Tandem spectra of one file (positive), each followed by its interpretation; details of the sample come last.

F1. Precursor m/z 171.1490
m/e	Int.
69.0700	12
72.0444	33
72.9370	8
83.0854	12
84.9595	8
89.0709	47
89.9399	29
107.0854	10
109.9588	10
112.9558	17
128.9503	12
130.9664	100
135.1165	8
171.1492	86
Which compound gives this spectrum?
Ion formula C9H19N2O+; adduct and structure open. Observed at 8.4 min.

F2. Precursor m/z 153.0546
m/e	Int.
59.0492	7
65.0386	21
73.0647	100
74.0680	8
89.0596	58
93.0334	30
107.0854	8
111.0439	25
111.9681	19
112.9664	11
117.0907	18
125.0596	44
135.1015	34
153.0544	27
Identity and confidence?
Ion C8H9O3+, likely [M+H]+ of C8H8O3; structure open. Observed at 8.4 min.

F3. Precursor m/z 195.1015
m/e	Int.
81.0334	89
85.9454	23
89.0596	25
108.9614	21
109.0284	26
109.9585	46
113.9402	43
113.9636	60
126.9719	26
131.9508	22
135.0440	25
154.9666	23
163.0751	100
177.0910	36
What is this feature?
Ion C11H15O3+, likely [M+H]+ of C11H14O3; structure open. Observed at 8.4 min.

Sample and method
Organisms in the study include: Aspergillaceae sp., Meruliaceae sp.
MS platform: Q Exactive Plus
Run details: method: reverse phase LC-MS/MS, Q Exactive Plus; material: surface swab of wetted wood coupon (microbial growth); extract: ethanol swab extract
Data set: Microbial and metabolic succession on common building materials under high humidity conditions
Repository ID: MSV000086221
